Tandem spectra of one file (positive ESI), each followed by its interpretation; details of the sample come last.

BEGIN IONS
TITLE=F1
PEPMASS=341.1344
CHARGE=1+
147.081 16 C10H11O+
154.086 28 C8H12NO2+
189.091 16 C12H13O2+
232.097 16 C13H14NO3+
234.112 20
277.119 34 C14H17N2O4+
278.102 29 C14H16NO5+
281.113 14 C13H17N2O5+
295.084 17
295.128 23
296.114 17 C14H18NO6+
305.112 34
306.098 24 C15H16NO6+
323.086 19
323.124 81 C15H19N2O6+
323.161 14
324.107 61
341.135 100 precursor
END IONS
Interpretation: C15H21N2O7+; most likely C15H20N2O7 as [M+H]+. No structure assigned. Class: Carboxylic acids and derivatives. Estimated probability 0.72. Retention time: 2.0 min.

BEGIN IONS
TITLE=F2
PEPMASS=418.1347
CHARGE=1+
98.061 43
164.107 45 C10H14NO+
273.077 33 C15H13O5+
291.087 40 C15H15O6+
301.108 33
309.098 33 C15H17O7+
319.082 61 C16H15O7+
319.119 44
337.092 100 C16H17O8+
337.130 34
347.080 34
347.112 39
355.101 47
365.087 78 C17H17O9+
365.125 38
383.093 94
383.135 36
401.102 36
END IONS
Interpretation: Best ion formula, uncertain: C17H24NO11+. Estimated probability 0.85. Retention time: 2.0 min.

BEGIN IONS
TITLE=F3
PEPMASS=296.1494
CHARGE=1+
88.040 15 C3H6NO2+
97.029 8 C5H5O2+
124.076 4 C7H10NO+
127.039 7 C6H7O3+
149.096 4 C10H13O+
150.078 8
187.060 5 C8H11O5+
232.097 7 C13H14NO3+
236.128 8 C13H18NO3+
237.087 4
238.107 11 C12H16NO4+
250.106 8
260.092 4
278.103 17
278.142 5
279.099 5
279.134 7
296.150 100 precursor
END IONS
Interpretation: The ion is C15H22NO5+. Estimated probability 0.99. Retention time: 2.1 min.

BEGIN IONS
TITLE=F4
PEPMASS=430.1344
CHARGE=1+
111.045 24 C6H7O2+
241.086 21 C15H13O3+
259.097 28 C15H15O4+
285.076 22 C16H13O5+
303.087 38 C16H15O6+
313.108 27
321.097 28 C16H17O7+
331.081 56 C17H15O7+
331.118 41
349.093 58 C17H17O8+
349.126 43
359.113 37
367.103 49 C17H19O9+
377.083 60
377.128 51
395.093 100
395.135 26
413.102 57
END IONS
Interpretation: C18H24NO11+; most likely C18H20O11 as [M+NH4]+. No structure assigned. Estimated probability 0.95. Retention time: 2.1 min.

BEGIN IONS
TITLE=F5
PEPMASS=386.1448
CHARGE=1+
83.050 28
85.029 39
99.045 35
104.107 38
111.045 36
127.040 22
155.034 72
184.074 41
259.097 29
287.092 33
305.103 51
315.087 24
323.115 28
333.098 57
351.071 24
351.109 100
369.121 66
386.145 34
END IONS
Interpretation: Neutral losses: H2O + NH3 to 351.109. Fragments with one fitting formula: 127.040 C6H7O3+, 111.045 C6H7O2+, 104.107 C5H14NO+, 99.045 C5H7O2+. Possible markers: 104.107 (choline). Retention time: 2.1 min.

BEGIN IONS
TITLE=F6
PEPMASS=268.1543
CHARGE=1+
99.045 2 C5H7O2+
141.055 2 C7H9O3+
180.102 2 C10H14NO2+
190.087 2 C11H12NO2+
194.082 2 C10H12NO3+
204.102 3 C12H14NO2+
206.082 2 C11H12NO3+
208.133 2 C12H18NO2+
222.076 2
222.112 3 C12H16NO3+
222.148 3 C13H20NO2+
223.109 2
232.097 3
250.070 4
250.107 9
250.145 4 C14H20NO3+
251.140 2
268.155 100 precursor
END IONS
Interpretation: The ion is C14H22NO4+. Estimated probability 0.94. Retention time: 2.1 min.

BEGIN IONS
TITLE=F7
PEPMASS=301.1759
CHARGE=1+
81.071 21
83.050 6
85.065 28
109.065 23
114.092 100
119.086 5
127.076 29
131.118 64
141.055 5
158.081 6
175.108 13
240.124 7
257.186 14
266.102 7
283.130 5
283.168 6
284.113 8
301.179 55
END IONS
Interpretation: Ranked ion formulas (unconfirmed): C14H25N2O5+ 0.87. Top candidate: [M+H]+ of C14H24N2O5. If C14H25N2O5+: assigned ions: 257.186 C13H25N2O3+, 240.124 C12H18NO4+, 175.108 C7H15N2O3+, 158.081 C7H12NO3+, 141.055 C7H9O3+, 131.118 C6H15N2O+, 127.076 C7H11O2+, 119.086 C9H11+, 114.092 C6H12NO+, 109.065 C7H9O+, 85.065 C5H9O+, 83.050 C5H7O+, 81.071 C6H9+. Neutral losses: CO2 to 257.186. Retention time: 2.1 min.

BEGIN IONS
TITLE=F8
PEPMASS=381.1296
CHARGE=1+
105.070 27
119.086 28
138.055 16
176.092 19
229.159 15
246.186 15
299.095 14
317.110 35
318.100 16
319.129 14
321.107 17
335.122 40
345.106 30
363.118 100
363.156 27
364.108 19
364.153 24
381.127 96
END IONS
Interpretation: Fragments with one fitting formula: 138.055 C7H8NO2+, 119.086 C9H11+, 105.070 C8H9+. Retention time: 2.1 min.

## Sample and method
Source given for the study: environmental samples
Instrument: Q Exactive
Preparation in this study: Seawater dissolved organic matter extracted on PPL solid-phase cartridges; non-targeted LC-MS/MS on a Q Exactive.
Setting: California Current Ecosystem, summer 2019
Extract: PPL solid-phase extraction
Material: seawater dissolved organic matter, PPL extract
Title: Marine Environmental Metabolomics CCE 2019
